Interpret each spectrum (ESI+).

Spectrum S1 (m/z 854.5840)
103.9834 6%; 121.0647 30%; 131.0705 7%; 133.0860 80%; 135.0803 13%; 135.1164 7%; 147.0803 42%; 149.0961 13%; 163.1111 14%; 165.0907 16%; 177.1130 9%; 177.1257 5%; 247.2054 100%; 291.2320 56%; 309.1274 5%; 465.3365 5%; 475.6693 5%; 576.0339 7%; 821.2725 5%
Tentatively CCCCCCCCCc1ccc(OCCOCCOCCOCCOCCOCCOCCOCCOCCOCCOCCOCCOCCOCCO)cc1 or a related isomer (C43H80O15, [M+NH4]+). RT = 14.9 min.
Fragment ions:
- 465.3365 = C31H45O3+
- 309.1274 = C23H17O+
- 291.2320 = C19H31O2+
- 247.2054 = C17H27O+
- 177.1130 = C8H17O4+
- 165.0907 = C10H13O2+
- 163.1111 = C11H15O+
- 149.0961 = C10H13O+
- 147.0803 = C10H11O+
- 135.1164 = C10H15+
- 135.0803 = C9H11O+
- 133.0860 = C6H13O3+
- 131.0705 = C6H11O3+
- 121.0647 = C8H9O+
Possible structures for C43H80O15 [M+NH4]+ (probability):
- CCCCCCCCCc1ccc(OCCOCCOCCOCCOCCOCCOCCOCCOCCOCCOCCOCCOCCOCCO)cc1, p=0.23
- CCC(C)CCC(CC)c1ccc(OCCOCCOCCOCCOCCOCCOCCOCCOCCOCCOCCOCCOCCOCCO)cc1, p=0.04
- CCCCCCC(C)(C)c1ccc(OCCOCCOCCOCCOCCOCCOCCOCCOCCOCCOCCOCCOCCOCCO)cc1, p=0.03
- other, p=0.70

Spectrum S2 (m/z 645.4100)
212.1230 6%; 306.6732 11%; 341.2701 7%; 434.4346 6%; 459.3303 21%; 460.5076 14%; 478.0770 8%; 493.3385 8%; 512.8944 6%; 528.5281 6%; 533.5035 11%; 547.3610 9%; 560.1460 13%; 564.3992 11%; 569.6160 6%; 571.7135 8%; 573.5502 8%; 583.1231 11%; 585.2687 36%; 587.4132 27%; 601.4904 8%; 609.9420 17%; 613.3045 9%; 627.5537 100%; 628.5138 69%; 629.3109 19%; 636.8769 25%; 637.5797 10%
Composition C36H57N2O8+; not identified further. This ion alone may not settle the call. Some main peaks are unassigned, so the spectrum may be mixed. RT = 14.9 min

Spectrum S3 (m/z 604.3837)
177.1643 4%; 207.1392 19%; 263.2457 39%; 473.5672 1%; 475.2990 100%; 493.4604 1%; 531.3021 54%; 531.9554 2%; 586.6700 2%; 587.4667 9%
Composition C34H54NO8+; not identified further. This scan alone may not settle the call. Some main peaks are unassigned, so the spectrum may be mixed. RT = 15.0 min

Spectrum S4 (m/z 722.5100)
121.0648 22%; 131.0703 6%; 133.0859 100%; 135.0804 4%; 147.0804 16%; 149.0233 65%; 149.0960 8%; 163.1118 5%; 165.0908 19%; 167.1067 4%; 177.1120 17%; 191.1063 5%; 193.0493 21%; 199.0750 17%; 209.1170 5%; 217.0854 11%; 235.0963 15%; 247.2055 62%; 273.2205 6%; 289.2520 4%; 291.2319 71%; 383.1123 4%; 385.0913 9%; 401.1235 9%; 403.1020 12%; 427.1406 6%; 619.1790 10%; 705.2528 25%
Tentatively CCCCCCCCCc1ccc(OCCOCCOCCOCCOCCOCCOCCOCCOCCOCCOCCO)cc1 or a related isomer (C37H68O12, [M+NH4]+). RT = 15.1 min.
Fragment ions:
- 291.2319 = C19H31O2+
- 289.2520 = C20H33O+
- 273.2205 = C19H29O+
- 247.2055 = C17H27O+
- 235.0963 = C13H15O4+
- 217.0854 = C13H13O3+
- 209.1170 = C12H17O3+
- 199.0750 = C13H11O2+
- 193.0493 = C10H9O4+
- 191.1063 = C12H15O2+
- 177.1120 = C8H17O4+
- 165.0908 = C10H13O2+
- 163.1118 = C11H15O+
- 149.0960 = C10H13O+
- 149.0233 = C8H5O3+
- 147.0804 = C10H11O+
- 135.0804 = C9H11O+
- 133.0859 = C6H13O3+
- 131.0703 = C6H11O3+
- 121.0648 = C8H9O+
Possible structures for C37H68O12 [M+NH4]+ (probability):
- CCCCCCCCCc1ccc(OCCOCCOCCOCCOCCOCCOCCOCCOCCOCCOCCO)cc1, p=0.21
- CCCCCCC(C)(C)c1ccc(OCCOCCOCCOCCOCCOCCOCCOCCOCCOCCOCCO)cc1, p=0.05
- CCC(C)CCC(CC)c1ccc(OCCOCCOCCOCCOCCOCCOCCOCCOCCOCCOCCO)cc1, p=0.05
- CCCCCC(C)(CC)c1ccc(OCCOCCOCCOCCOCCOCCOCCOCCOCCOCCOCCO)cc1, p=0.04
- other, p=0.65

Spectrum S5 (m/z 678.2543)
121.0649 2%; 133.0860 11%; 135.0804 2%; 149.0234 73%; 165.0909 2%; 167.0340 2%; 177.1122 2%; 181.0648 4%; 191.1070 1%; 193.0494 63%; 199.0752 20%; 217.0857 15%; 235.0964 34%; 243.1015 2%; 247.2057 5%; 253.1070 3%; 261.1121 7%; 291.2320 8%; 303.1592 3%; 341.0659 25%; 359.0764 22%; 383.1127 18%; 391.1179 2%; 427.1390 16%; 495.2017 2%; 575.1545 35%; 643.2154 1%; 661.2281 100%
Likely formula C36H36O12 ([M+NH4]+, ion C36H40NO12+). RT = 15.2 min.
Fragment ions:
- 661.2281 = C36H37O12+ (NH3 lost)
- 575.1545 = C31H27O11+ (C5H13NO lost)
- 427.1390 = C23H23O8+
- 383.1127 = C21H19O7+
- 359.0764 = C18H15O8+
- 341.0659 = C18H13O7+
- 291.2320 = C19H31O2+
- 261.1121 = C15H17O4+
- 247.2057 = C17H27O+
- 235.0964 = C13H15O4+
- 217.0857 = C13H13O3+
- 199.0752 = C13H11O2+
- 193.0494 = C10H9O4+
- 149.0234 = C8H5O3+
- 133.0860 = C6H13O3+
Possible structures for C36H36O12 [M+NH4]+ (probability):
- CC1(C)COC(=O)c2ccc(cc2)C(=O)OCCOC(=O)c2ccc(cc2)C(=O)OCC(C)(C)COC(=O)c2ccc(cc2)C(=O)OC1 (in silico), p=0.06
- CC1(C)COC(=O)c2cccc(c2)C(=O)OCCOC(=O)c2cccc(c2)C(=O)OCC(C)(C)COC(=O)c2cccc(c2)C(=O)OC1 (in silico), p=0.05
- other, p=0.89

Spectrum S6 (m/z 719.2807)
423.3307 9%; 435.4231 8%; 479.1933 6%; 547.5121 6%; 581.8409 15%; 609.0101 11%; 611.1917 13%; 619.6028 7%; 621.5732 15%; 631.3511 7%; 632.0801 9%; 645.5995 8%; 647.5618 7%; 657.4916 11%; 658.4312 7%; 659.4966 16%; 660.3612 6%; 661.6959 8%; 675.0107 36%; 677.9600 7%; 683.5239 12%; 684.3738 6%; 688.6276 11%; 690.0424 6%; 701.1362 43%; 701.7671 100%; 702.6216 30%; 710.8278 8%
Best ion formula, uncertain: C38H43N2O12+. This ion alone may not settle the call. Some main peaks are unassigned, so the spectrum may be mixed. RT = 15.2 min

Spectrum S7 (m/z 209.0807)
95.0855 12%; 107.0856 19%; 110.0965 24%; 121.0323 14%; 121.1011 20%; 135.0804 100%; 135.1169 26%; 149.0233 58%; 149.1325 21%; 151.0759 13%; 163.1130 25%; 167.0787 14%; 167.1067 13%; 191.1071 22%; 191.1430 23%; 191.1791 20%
Likely formula C11H12O4 ([M+H]+, ion C11H13O4+). RT = 15.4 min.
Fragment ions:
- 151.0759 = C9H11O2+ (C2H2O2 lost)
- 149.0233 = C8H5O3+ (C3H8O lost)
- 135.0804 = C9H11O+ (C2H2O3 lost)
- 121.1011 = C9H13+ (C2O4 lost)
- 107.0856 = C8H11+ (C3H2O4 lost)
- 95.0855 = C7H11+ (C4H2O4 lost)

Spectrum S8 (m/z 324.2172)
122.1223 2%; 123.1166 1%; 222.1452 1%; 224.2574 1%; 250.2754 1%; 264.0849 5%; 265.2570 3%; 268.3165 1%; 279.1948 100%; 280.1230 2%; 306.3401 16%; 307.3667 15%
Best ion formula, uncertain: C18H30NO4+. RT = 15.5 min.
Fragment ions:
- 279.1948 = C17H27O3+ (CH3NO lost)

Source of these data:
Organism or sample type: Mus musculus; MERS coronavirus
Instrument: LTQ Orbitrap Velos
Run details: strain: C57BL/6J-hDPP4; time: day 7; material: lung; dose: 5x10^4 pfu; method: lipidomics LC-MS/MS positive mode, LTQ Orbitrap Velos, HSS T3; treatment: icMERS-CoV MA1 infection, 5x10^4 pfu
Title: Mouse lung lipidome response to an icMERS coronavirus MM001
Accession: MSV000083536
